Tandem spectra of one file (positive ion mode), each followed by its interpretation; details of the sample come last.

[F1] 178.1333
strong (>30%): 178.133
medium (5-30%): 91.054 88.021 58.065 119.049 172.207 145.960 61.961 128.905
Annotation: [M+H]+ of C10H15N3; a weak lead is Bethanidine, CN=C(NC)NCc1ccccc1 or something close to it. RT 3.4 min. Energy setting: 35.

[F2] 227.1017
strong (>30%): 70.065 [C4H8N+] 128.070 [C6H10NO2+] 100.111 112.075 [C6H10NO+]
medium (5-30%): 93.991 [C4NO2+]
Annotation: Likely formula C10H14N2O4 ([M+H]+, ion C10H15N2O4+). Class: Carboxylic acids and derivatives. Estimated probability 0.71. RT 3.6 min. Energy setting: 35.

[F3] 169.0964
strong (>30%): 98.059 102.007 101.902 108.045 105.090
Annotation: Likely formula C8H12N2O2 ([M+H]+, ion C8H13N2O2+). RT 3.5 min. Energy setting: 35.

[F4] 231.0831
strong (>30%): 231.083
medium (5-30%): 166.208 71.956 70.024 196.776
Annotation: Tentative composition C8H16NaO6+. Another ion of the same compound would help confirm this. RT 3.5 min. Energy setting: 35.

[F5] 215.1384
strong (>30%): 155.106 [C9H15O2+] 215.138 [C10H19N2O3+ precursor] 98.059 [C5H8NO+] 61.039 95.085 [C7H11+] 71.012 [C3H3O2+]
medium (5-30%): 70.065 [C4H8N+] 67.054 [C5H7+] 154.122 [C9H16NO+] 85.039 [C3H5N2O+] 109.101 [C8H13+] 55.054 [C4H7+] 56.049 [C3H6N+] 71.049 [C4H7O+] 99.044 [C5H7O2+] 126.054 [C6H8NO2+] 70.028 [C3H4NO+] 69.069 [C5H9+] 81.069 [C6H9+] 126.127 [C8H16N+] 85.028 [C4H5O2+] 57.033 [C3H5O+] 81.033 [C5H5O+]
weak (<5%): 83.085 [C6H11+] 55.017 93.070 72.044 95.049
Annotation: [M+H]+ of C10H18N2O3; best candidate, uncertain: Dethiobiotin, CC1NC(=O)NC1CCCCCC(=O)O. Estimated probability 0.57. RT 3.6 min. Energy setting: 35.
Candidates for C10H18N2O3 [M+H]+, with the chance of each: Dethiobiotin, CC1NC(=O)NC1CCCCCC(=O)O, p=57%; none of these, p=43%

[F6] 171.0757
strong (>30%): 171.076 [C7H11N2O3+ precursor] 72.044 [C3H6NO+] 82.065 [C5H8N+] 110.060 [C6H8NO+]
medium (5-30%): 55.054 [C4H7+] 89.071 [C3H9N2O+] 128.070 [C6H10NO2+] 83.085 [C6H11+] 111.055 [C5H7N2O+] 86.060 [C4H8NO+] 125.070 [C6H9N2O+] 67.041
weak (<5%): 153.162 126.055 [C6H8NO2+] 164.800 65.038 [C5H5+] 67.054 [C5H7+]
Annotation: Likely formula C7H10N2O3 ([M+H]+, ion C7H11N2O3+). Estimated probability 0.87. The spectrum may be mixed. RT 3.6 min. Energy setting: 35.
Candidates for C7H10N2O3 [M+H]+, with the chance of each: CC1=C(C(=O)O)C(C)NC(=O)N1, p=49%; 5-cyclopropyl-2-oxoimidazolidine-4-carboxylic acid, O=C1NC(C(=O)O)C(C2CC2)N1, p=4%; none of these, p=47%

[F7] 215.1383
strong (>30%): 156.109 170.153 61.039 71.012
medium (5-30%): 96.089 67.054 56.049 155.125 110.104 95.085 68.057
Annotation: Composition C10H19N2O3+; not identified further. This scan alone may not settle the call. RT 3.5 min. Energy setting: 35.

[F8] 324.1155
strong (>30%): 324.115 [C12H19N3NaO6+ precursor]
medium (5-30%): 221.089 [C9H14N2NaO3+] 267.095 [C10H16N2NaO5+] 115.075 [C6H11O2+] 66.026 244.002 238.973 118.049 [C4H8NO3+] 161.085
Annotation: [M+Na]+ of C12H19N3O6; a weak lead is Glypromate, NCC(=O)N1CCCC1C(=O)NC(CCC(=O)O)C(=O)O or something close to it. Estimated probability 0.53. RT 3.5 min. Energy setting: 35.
Candidates for C12H19N3O6 [M+Na]+, with the chance of each: Glypromate, NCC(=O)N1CCCC1C(=O)NC(CCC(=O)O)C(=O)O, p=53%; none of these, p=47%

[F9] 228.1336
strong (>30%): 70.065 [C4H8N+] 84.044 [C4H6NO+] 115.086 [C5H11N2O+] 129.073 128.070 [C6H10NO2+]
medium (5-30%): 71.100 81.005 143.923 66.010 [C4H2O+•]
Annotation: Tentative composition C10H18N3O3+. Estimated probability 0.75. The spectrum may be mixed. RT 3.5 min. Energy setting: 35.

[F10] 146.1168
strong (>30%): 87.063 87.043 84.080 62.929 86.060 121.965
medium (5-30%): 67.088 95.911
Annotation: Composition C7H16NO2+; not identified further. The spectrum may be mixed. RT 3.5 min. Energy setting: 35.

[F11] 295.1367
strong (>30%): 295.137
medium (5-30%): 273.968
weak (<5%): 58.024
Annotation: Composition C11H20N4NaO4+; not identified further. Another ion of the same compound would help confirm this. RT 3.5 min. Energy setting: 35.

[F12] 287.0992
strong (>30%): 86.059 [C4H8NO+] 287.099 [C13H16N2NaO4+ precursor]
medium (5-30%): 59.060 [C2H7N2+] 81.069 [C6H9+] 184.132 218.174 65.975 71.967 91.908 58.073 99.850 121.986
Annotation: Tentative composition C13H16N2NaO4+. This scan alone may not settle the call. Estimated probability 0.80. RT 3.5 min. Energy setting: 35.

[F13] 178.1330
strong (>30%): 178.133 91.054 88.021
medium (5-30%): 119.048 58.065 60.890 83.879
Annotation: [M+H]+ of C10H15N3; a weak lead is Bethanidine, CN=C(NC)NCc1ccccc1 or something close to it. The spectrum may be mixed. RT 3.5 min. Energy setting: 35.

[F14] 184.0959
strong (>30%): 139.086 68.049 [C4H6N+] 142.086 [C7H12NO2+] 184.096 [C9H14NO3+ precursor] 111.091 138.091 [C8H12NO+] 70.065 [C4H8N+]
medium (5-30%): 96.080 [C6H10N+] 82.065 [C5H8N+] 139.123 69.033 [C4H5O+] 120.080 [C8H10N+] 97.958 142.048 [C6H8NO3+]
Annotation: Likely formula C9H13NO3 ([M+H]+, ion C9H14NO3+). Estimated probability 0.88. The spectrum may be mixed. RT 3.5 min. Energy setting: 35.

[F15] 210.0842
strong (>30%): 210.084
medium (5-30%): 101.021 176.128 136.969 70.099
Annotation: Composition C7H13N3NaO3+; not identified further. Another ion of the same compound would help confirm this. RT 3.5 min. Energy setting: 35.

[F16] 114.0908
strong (>30%): 114.091 [C6H12NO+ precursor]
medium (5-30%): 55.054 [C4H7+] 79.054 [C6H7+] 69.070 [C5H9+] 100.138 58.065 [C3H8N+] 68.049 [C4H6N+] 57.044 59.946 83.085 92.088
Annotation: [M+H]+ of C6H11NO; best candidate, uncertain: Caprolactam, OC1=NCCCCC1. Estimated probability 0.52. RT 3.6 min. Energy setting: 35.
Candidates for C6H11NO [M+H]+, with the chance of each: Caprolactam, OC1=NCCCCC1, p=52%; Cyclohexanone oxime, ON=C1CCCCC1, p=6%; none of these, p=42%

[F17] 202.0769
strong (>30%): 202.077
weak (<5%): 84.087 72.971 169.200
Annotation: Reads as inorganic or metal-containing ion. This scan alone may not settle the call. Estimated probability 0.78. RT 3.6 min. Energy setting: 35.

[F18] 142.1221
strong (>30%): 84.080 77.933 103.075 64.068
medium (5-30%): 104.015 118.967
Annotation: Likely formula C8H15NO ([M+H]+, ion C8H16NO+). Some main peaks are unassigned, so the spectrum may be mixed. The spectrum may be mixed. RT 3.6 min. Energy setting: 35.

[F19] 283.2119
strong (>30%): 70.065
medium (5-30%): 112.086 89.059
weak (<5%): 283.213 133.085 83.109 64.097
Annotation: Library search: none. Tentative formulas, best first: C14H27N4O2+ (76% of fragment height). If C14H27N4O2+: peaks explained: 112.086 C5H10N3+, 70.065 C4H8N+. The spectrum may be mixed. RT 3.5 min. Energy setting: 35.

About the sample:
Organism: Homo sapiens
Mass spectrometer: Obitrap ID-X Tribrid
Study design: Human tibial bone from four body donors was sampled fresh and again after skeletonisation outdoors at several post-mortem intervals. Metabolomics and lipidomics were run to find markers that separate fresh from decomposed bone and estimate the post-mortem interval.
Sample: time: 2-10 days (fresh, pre-placement); decomposition stage: Fresh; clinical group: deceased body donor; method: HILIC, positive ESI, metabolomics; material: tibial bone
Data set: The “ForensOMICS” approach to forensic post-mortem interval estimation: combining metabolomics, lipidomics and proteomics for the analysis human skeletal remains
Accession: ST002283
